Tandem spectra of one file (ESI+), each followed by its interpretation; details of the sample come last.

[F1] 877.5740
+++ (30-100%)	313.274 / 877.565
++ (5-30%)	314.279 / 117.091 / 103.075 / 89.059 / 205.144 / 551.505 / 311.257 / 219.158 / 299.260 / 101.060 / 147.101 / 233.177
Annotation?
By mass alone: 101.060 C5H9O2+, 89.059 C4H9O2+. Formula: undetermined. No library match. Observed at 2203 s.

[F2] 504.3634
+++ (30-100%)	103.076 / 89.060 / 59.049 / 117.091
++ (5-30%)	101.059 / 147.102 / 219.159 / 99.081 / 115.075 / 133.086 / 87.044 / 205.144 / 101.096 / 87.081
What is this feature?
By mass alone: 99.081 C6H11O+, 89.060 C4H9O2+, 87.081 C5H11O+, 87.044 C4H7O2+, 59.049 C3H7O+. Commonly read as 89.060 (polyethylene glycol unit), though other structures fit. Formula: undetermined. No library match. Observed at 2218 s.

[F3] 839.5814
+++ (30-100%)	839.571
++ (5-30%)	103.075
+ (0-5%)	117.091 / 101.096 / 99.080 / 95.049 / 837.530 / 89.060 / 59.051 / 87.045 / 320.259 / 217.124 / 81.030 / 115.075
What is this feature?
By mass alone: 89.060 C4H9O2+. Commonly read as 89.060 (polyethylene glycol unit), though other structures fit. Formula: undetermined. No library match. Observed at 2211 s.

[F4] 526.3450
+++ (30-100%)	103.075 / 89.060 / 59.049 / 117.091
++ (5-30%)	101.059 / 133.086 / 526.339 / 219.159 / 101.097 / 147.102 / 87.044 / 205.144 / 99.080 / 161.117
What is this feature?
By mass alone: 147.102 C7H15O3+, 89.060 C4H9O2+, 87.044 C4H7O2+, 59.049 C3H7O+. Commonly read as 89.060 (polyethylene glycol unit), though other structures fit. Tentative formulas, best first: C28H48NO8+ (94% of fragment height). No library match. Observed at 2197 s.

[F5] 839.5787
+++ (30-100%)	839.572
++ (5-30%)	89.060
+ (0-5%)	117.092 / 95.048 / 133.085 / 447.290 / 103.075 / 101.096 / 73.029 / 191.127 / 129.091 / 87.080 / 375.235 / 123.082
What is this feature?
By mass alone: 117.092 C6H13O2+, 89.060 C4H9O2+, 73.029 C3H5O2+. Commonly read as 89.060 (polyethylene glycol unit), though other structures fit. Formula: undetermined. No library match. Observed at 2200 s.

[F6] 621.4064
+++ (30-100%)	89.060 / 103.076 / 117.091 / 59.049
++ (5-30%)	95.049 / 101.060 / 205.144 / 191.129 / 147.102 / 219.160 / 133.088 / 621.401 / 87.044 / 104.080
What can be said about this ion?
By mass alone: 147.102 C7H15O3+, 89.060 C4H9O2+, 87.044 C4H7O2+, 59.049 C3H7O+. Commonly read as 89.060 (polyethylene glycol unit), though other structures fit. Formula: undetermined. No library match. Observed at 2213 s.

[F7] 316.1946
+++ (30-100%)	200.107 [C13H14NO+]
++ (5-30%)	274.182 [C17H24NO2+ (loss of C2H2O)] / 201.111 / 246.185 [C16H24NO+ (loss of C3H2O2)] / 216.138 [C14H18NO+] / 230.154 [C15H20NO+ (loss of C4H6O2)] / 109.066 [C7H9O+]
+ (0-5%)	256.170 [C17H22NO+ (loss of C2H4O2)] / 275.183 / 185.084 / 180.140 / 182.097
Which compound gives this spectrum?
Ion C19H26NO3+, likely [M+H]+ of C19H25NO3; structure open. Estimated probability 0.74. Observed at 2221 s.

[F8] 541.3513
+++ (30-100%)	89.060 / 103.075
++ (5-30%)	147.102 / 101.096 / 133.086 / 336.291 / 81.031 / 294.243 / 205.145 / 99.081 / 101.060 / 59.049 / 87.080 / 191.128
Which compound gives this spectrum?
By mass alone: 89.060 C4H9O2+, 59.049 C3H7O+. Commonly read as 89.060 (polyethylene glycol unit), though other structures fit. Tentative formulas, best first: C28H49N2O8+ (96% of fragment height). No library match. Observed at 2217 s.

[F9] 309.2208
+++ (30-100%)	181.133 [C10H17N2O+] / 309.217 [C17H29N2O3+ (precursor)]
++ (5-30%)	249.196 [C15H25N2O+ (loss of C2H4O2)] / 182.136 / 180.126 [C10H16N2O+•] / 139.086 [C7H11N2O+] / 277.192 [C16H25N2O2+ (loss of CH4O)]
+ (0-5%)	165.103 [C9H13N2O+] / 307.190 / 236.128
Identity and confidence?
Ion formula probably C17H29N2O3+. Estimated probability 0.64. Observed at 2208 s.

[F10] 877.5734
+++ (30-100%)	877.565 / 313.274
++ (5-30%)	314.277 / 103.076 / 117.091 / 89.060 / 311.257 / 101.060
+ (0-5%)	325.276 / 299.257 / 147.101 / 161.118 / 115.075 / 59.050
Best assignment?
By mass alone: 161.118 C8H17O3+, 89.060 C4H9O2+, 59.050 C3H7O+. Formula: undetermined. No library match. Observed at 2204 s.

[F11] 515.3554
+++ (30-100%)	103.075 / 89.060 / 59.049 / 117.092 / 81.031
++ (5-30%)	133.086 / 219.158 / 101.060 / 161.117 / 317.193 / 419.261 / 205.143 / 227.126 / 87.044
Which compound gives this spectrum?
By mass alone: 117.092 C6H13O2+, 101.060 C5H9O2+, 89.060 C4H9O2+, 87.044 C4H7O2+, 59.049 C3H7O+. Commonly read as 89.060 (polyethylene glycol unit), though other structures fit. Formula: undetermined. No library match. Observed at 2217 s.

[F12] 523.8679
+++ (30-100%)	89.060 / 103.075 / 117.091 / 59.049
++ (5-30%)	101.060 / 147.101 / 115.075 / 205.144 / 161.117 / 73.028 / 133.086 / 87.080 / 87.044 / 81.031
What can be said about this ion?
By mass alone: 89.060 C4H9O2+, 87.044 C4H7O2+, 73.028 C3H5O2+, 59.049 C3H7O+. Commonly read as 89.060 (polyethylene glycol unit), though other structures fit. Formula: undetermined. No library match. Observed at 2201 s.

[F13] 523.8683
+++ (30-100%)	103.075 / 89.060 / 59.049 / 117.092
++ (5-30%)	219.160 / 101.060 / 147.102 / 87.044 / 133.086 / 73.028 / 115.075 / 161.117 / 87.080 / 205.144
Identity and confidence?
By mass alone: 89.060 C4H9O2+, 87.044 C4H7O2+, 73.028 C3H5O2+, 59.049 C3H7O+. Commonly read as 89.060 (polyethylene glycol unit), though other structures fit. Formula: undetermined. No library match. Observed at 2198 s.

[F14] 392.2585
+++ (30-100%)	308.198 [C16H26N3O3+ (loss of C5H8O)] / 224.140 [C11H18N3O2+]
++ (5-30%)	374.244 [C21H32N3O3+ (loss of H2O)] / 207.113 [C11H15N2O2+] / 389.252 / 376.257 / 390.256 / 208.115 / 309.200 / 375.246 / 149.024 [C8H5O3+] / 81.070 [C6H9+] / 109.064 [C7H9O+] / 225.142
What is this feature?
Ion C21H34N3O4+, likely [M+H]+ of C21H33N3O4; structure open. Estimated probability 0.89. Observed at 2222 s.

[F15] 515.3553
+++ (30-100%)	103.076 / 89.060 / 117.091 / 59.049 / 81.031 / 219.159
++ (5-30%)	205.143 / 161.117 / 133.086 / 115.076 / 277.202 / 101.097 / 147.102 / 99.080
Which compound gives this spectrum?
By mass alone: 101.097 C6H13O+, 89.060 C4H9O2+, 59.049 C3H7O+. Commonly read as 89.060 (polyethylene glycol unit), though other structures fit. Formula: undetermined. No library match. Observed at 2215 s.

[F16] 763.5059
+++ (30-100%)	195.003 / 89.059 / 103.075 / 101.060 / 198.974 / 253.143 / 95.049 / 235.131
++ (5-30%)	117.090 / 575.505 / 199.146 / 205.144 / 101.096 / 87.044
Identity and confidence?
By mass alone: 89.059 C4H9O2+, 87.044 C4H7O2+. Commonly read as 89.059 (polyethylene glycol unit), though other structures fit. Formula: undetermined. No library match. Observed at 2204 s.

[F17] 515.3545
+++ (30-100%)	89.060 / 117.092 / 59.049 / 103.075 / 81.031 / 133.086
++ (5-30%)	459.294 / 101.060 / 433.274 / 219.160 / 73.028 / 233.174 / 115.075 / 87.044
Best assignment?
By mass alone: 89.060 C4H9O2+, 87.044 C4H7O2+, 73.028 C3H5O2+, 59.049 C3H7O+. Commonly read as 89.060 (polyethylene glycol unit), though other structures fit. Formula: undetermined. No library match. Observed at 2194 s.

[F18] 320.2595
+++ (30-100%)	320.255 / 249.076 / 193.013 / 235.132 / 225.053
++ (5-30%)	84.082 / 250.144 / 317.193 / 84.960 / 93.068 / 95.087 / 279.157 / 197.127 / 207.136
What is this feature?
By mass alone: 84.082 C5H10N+. Commonly read as 84.082 (lysine or pipecolate immonium), though other structures fit. Formula: undetermined. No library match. Observed at 2213 s.

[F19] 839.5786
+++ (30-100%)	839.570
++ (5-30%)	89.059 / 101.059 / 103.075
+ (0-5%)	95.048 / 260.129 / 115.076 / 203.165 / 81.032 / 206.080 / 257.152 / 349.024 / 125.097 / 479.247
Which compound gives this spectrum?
By mass alone: 125.097 C8H13O+, 89.059 C4H9O2+. Commonly read as 89.059 (polyethylene glycol unit), though other structures fit. Formula: undetermined. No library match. Observed at 2203 s.

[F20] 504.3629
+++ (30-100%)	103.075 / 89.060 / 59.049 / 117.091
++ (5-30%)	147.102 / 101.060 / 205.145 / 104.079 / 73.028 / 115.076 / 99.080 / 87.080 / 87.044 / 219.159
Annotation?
By mass alone: 147.102 C7H15O3+, 89.060 C4H9O2+, 87.044 C4H7O2+, 73.028 C3H5O2+, 59.049 C3H7O+. Commonly read as 89.060 (polyethylene glycol unit), though other structures fit. Formula: undetermined. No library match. Observed at 2200 s.

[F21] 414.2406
+++ (30-100%)	414.237 [C21H33N3NaO4+ (precursor)]
++ (5-30%)	396.227 [C21H31N3NaO3+ (loss of H2O)]
+ (0-5%)	397.232 / 283.263 / 329.170 / 396.421 / 95.086 [C7H11+] / 69.071 [C5H9+] / 84.081 [C5H10N+] / 297.279 / 90.977 / 366.408 / 378.405 / 397.427
Which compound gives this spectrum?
Ion C21H33N3NaO4+, likely [M+Na]+ of C21H33N3O4; structure open. This ion alone may not settle the call. Estimated probability 0.82. Observed at 2221 s.

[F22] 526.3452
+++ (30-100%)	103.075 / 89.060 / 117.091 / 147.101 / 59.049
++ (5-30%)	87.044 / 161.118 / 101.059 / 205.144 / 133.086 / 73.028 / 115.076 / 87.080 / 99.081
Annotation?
By mass alone: 133.086 C6H13O3+, 115.076 C6H11O2+, 89.060 C4H9O2+, 87.044 C4H7O2+, 73.028 C3H5O2+, 59.049 C3H7O+. Commonly read as 133.086 (polyethylene glycol unit), 89.060 (polyethylene glycol unit), though other structures fit. Tentative formulas, best first: C28H48NO8+ (97% of fragment height). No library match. Observed at 2195 s.

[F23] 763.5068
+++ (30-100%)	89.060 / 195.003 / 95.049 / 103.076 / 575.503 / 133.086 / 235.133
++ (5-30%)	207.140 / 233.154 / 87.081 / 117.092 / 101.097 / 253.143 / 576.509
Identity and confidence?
By mass alone: 117.092 C6H13O2+, 103.076 C5H11O2+, 101.097 C6H13O+, 89.060 C4H9O2+. Commonly read as 89.060 (polyethylene glycol unit), though other structures fit. Formula: undetermined. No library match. Observed at 2206 s.

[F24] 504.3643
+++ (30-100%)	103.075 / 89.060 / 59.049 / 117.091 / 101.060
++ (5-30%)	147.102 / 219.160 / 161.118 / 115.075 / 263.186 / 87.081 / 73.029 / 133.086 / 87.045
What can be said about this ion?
By mass alone: 161.118 C8H17O3+, 89.060 C4H9O2+, 87.045 C4H7O2+, 73.029 C3H5O2+, 59.049 C3H7O+. Commonly read as 89.060 (polyethylene glycol unit), though other structures fit. Formula: undetermined. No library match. Observed at 2197 s.

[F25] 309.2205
+++ (30-100%)	181.134 [C10H17N2O+] / 309.217 [C17H29N2O3+ (precursor)]
++ (5-30%)	180.126 [C10H16N2O+•] / 249.196 [C15H25N2O+ (loss of C2H4O2)] / 182.137 / 139.086 [C7H11N2O+] / 251.201 [C16H27O2+ (loss of CH2N2O)] / 277.192 [C16H25N2O2+ (loss of CH4O)] / 165.102 [C9H13N2O+] / 307.189
+ (0-5%)	267.169 [C14H23N2O3+ (loss of C3H6)] / 194.116 / 266.164 / 80.947
What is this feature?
Ion formula probably C17H29N2O3+. Estimated probability 0.64. Observed at 2206 s.

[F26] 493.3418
+++ (30-100%)	89.060 [C4H9O2+] / 117.091 [C6H13O2+] / 103.075 [C5H11O2+] / 81.031 / 59.049 [C3H7O+] / 491.342 / 133.086 [C6H13O3+] / 490.342 / 475.299 / 175.133 [C9H19O3+] / 260.128
++ (5-30%)	205.143 [C10H21O4+] / 433.276 / 431.262 [C22H39O8+ (loss of C3H10O)]
Best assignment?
Ion formula probably C25H49O9+. Estimated probability 0.62. Observed at 2217 s.

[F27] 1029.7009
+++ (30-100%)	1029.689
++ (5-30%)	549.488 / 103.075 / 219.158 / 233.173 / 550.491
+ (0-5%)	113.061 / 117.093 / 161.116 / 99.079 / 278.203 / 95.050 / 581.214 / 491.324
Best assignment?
By mass alone: 113.061 C6H9O2+, 95.050 C6H7O+. Formula: undetermined. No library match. Observed at 2205 s.

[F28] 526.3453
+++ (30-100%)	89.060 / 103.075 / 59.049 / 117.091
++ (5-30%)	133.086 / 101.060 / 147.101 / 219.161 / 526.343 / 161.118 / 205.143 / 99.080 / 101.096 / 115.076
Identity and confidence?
By mass alone: 89.060 C4H9O2+, 59.049 C3H7O+. Commonly read as 89.060 (polyethylene glycol unit), though other structures fit. Tentative formulas, best first: C28H48NO8+ (100% of fragment height). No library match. Observed at 2194 s.

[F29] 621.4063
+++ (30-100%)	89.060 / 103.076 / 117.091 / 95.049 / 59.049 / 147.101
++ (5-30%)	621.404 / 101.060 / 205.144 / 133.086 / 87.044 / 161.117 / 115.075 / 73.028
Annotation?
By mass alone: 89.060 C4H9O2+, 87.044 C4H7O2+, 73.028 C3H5O2+, 59.049 C3H7O+. Commonly read as 89.060 (polyethylene glycol unit), though other structures fit. Tentative formulas, best first: C35H57O9+ (96% of fragment height). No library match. Observed at 2214 s.

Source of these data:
Sample origin: Nocardia
MS platform: maXis
Preparation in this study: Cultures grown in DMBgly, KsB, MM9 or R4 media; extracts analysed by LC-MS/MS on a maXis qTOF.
Strain: IFM0406
Medium: MM9
Title: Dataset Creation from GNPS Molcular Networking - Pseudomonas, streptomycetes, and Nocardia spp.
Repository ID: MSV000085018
